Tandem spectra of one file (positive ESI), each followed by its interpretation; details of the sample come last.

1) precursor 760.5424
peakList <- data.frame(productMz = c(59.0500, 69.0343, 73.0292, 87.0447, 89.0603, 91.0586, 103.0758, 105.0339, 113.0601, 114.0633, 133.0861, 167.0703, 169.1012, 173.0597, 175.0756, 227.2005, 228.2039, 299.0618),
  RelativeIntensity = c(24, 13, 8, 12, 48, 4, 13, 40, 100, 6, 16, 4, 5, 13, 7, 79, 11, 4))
Small ions: 113.0601 C6H9O2+, 103.0758 C5H11O2+, 89.0603 C4H9O2+, 87.0447 C4H7O2+, 73.0292 C3H5O2+, 69.0343 C4H5O+, 59.0500 C3H7O+. tR 22.6 min.

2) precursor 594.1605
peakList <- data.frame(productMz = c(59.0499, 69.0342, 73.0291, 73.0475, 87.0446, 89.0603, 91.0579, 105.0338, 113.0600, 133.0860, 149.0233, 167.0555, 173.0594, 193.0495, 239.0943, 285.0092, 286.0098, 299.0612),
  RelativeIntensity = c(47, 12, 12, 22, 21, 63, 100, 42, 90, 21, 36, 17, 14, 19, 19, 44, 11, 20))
Small ions: 113.0600 C6H9O2+, 89.0603 C4H9O2+, 87.0446 C4H7O2+, 73.0291 C3H5O2+, 69.0342 C4H5O+, 59.0499 C3H7O+. tR 22.6 min.

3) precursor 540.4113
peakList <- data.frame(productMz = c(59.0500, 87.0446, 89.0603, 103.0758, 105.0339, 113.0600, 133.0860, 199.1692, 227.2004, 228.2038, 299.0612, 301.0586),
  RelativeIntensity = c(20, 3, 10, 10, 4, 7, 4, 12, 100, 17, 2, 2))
Small ions: 113.0600 C6H9O2+, 103.0758 C5H11O2+, 89.0603 C4H9O2+, 59.0500 C3H7O+. tR 22.6 min.

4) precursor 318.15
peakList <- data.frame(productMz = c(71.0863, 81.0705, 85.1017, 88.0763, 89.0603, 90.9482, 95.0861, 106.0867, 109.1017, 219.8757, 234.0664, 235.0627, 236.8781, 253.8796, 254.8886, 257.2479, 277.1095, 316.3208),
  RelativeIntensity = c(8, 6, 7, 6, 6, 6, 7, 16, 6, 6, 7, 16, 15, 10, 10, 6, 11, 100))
Small ions: 109.1017 C8H13+, 106.0867 C4H12NO2+, 95.0861 C7H11+, 89.0603 C4H9O2+, 88.0763 C4H10NO+, 85.1017 C6H13+, 81.0705 C6H9+, 71.0863 C5H11+. tR 22.6 min.

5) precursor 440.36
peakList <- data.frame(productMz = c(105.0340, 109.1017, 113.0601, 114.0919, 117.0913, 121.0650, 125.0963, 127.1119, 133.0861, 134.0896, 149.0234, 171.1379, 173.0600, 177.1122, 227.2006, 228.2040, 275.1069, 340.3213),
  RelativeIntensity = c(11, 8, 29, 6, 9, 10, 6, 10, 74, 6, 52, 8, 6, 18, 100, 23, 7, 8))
Small ions: 127.1119 C8H15O+, 125.0963 C8H13O+, 121.0650 C8H9O+, 117.0913 C6H13O2+, 114.0919 C6H12NO+, 113.0601 C6H9O2+, 109.1017 C8H13+. tR 22.6 min.

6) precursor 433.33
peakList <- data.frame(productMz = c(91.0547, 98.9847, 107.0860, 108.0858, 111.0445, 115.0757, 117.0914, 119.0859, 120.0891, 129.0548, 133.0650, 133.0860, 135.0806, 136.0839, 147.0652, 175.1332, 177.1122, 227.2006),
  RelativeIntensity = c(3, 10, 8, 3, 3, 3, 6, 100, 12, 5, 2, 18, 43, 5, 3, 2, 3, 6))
Small ions: 129.0548 C6H9O3+, 119.0859 C9H11+, 117.0914 C6H13O2+, 107.0860 C8H11+. tR 22.6 min.

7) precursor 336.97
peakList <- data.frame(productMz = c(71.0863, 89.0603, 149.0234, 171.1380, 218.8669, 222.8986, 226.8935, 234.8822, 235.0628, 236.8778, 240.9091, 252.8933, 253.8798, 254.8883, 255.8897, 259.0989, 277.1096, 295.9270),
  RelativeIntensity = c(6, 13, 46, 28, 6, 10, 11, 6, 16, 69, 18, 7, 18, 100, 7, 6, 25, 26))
Small ions: 89.0603 C4H9O2+, 71.0863 C5H11+. tR 22.6 min.

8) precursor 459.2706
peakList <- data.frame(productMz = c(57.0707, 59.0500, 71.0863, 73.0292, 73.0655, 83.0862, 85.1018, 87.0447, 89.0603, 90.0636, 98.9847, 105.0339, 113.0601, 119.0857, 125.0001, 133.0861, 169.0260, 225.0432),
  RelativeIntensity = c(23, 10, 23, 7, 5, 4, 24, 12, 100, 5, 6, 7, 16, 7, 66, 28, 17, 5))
Small ions: 119.0857 C9H11+, 113.0601 C6H9O2+, 89.0603 C4H9O2+, 87.0447 C4H7O2+, 85.1018 C6H13+, 73.0655 C4H9O+, 73.0292 C3H5O2+, 71.0863 C5H11+, 59.0500 C3H7O+. tR 22.6 min.

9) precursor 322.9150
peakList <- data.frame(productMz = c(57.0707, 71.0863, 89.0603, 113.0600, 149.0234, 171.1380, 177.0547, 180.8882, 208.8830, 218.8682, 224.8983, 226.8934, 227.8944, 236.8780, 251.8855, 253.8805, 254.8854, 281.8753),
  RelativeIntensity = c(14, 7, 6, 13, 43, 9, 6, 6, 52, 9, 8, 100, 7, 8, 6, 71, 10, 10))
Small ions: 113.0600 C6H9O2+, 89.0603 C4H9O2+, 71.0863 C5H11+. tR 22.6 min.

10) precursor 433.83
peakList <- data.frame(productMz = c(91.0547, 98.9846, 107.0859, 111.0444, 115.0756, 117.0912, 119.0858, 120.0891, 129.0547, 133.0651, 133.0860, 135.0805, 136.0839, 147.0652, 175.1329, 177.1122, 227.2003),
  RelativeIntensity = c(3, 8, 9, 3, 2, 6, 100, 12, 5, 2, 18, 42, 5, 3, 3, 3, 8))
Small ions: 119.0858 C9H11+, 117.0912 C6H13O2+, 107.0859 C8H11+. tR 22.6 min.

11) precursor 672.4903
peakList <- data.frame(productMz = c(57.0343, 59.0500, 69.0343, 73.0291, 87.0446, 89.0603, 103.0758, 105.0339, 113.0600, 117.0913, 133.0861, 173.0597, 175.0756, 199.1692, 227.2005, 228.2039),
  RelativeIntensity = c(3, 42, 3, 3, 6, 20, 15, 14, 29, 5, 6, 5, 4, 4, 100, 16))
Small ions: 117.0913 C6H13O2+, 113.0600 C6H9O2+, 103.0758 C5H11O2+, 89.0603 C4H9O2+, 87.0446 C4H7O2+, 59.0500 C3H7O+. tR 22.6 min.

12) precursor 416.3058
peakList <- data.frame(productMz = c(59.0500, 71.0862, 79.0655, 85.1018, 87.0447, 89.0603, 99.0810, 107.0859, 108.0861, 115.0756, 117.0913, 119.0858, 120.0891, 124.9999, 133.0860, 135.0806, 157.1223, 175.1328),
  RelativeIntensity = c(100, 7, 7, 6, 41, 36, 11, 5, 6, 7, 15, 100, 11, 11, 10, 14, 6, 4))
Small ions: 135.0806 C9H11O+, 119.0858 C9H11+, 117.0913 C6H13O2+, 115.0756 C6H11O2+, 99.0810 C6H11O+, 89.0603 C4H9O2+, 87.0447 C4H7O2+, 85.1018 C6H13+, 71.0862 C5H11+, 59.0500 C3H7O+. tR 22.6 min.

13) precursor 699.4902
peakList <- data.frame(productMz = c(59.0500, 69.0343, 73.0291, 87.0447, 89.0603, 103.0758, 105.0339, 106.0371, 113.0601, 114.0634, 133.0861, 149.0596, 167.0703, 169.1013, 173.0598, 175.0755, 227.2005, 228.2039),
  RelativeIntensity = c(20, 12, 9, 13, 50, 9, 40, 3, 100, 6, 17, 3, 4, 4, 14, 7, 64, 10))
Small ions: 113.0601 C6H9O2+, 103.0758 C5H11O2+, 89.0603 C4H9O2+, 87.0447 C4H7O2+, 73.0291 C3H5O2+, 69.0343 C4H5O+, 59.0500 C3H7O+. tR 22.7 min.

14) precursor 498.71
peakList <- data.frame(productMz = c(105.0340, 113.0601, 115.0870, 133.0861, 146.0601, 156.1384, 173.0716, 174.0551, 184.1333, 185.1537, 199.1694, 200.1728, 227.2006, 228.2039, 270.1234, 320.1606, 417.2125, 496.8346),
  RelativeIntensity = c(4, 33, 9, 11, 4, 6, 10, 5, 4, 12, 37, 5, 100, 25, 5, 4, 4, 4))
Small ions: 115.0870 C5H11N2O+, 113.0601 C6H9O2+. tR 22.7 min.

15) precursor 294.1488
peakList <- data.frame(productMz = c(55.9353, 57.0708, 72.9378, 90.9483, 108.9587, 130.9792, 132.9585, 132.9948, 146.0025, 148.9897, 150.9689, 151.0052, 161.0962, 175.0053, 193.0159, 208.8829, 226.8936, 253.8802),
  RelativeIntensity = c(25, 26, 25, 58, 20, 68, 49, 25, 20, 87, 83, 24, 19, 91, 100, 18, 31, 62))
No annotation. tR 22.7 min.

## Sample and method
Sample origin: Theonella swinhoei
Instrument: Q Exactive
Strain: yellow chemotype
Material: whole sponge
Title: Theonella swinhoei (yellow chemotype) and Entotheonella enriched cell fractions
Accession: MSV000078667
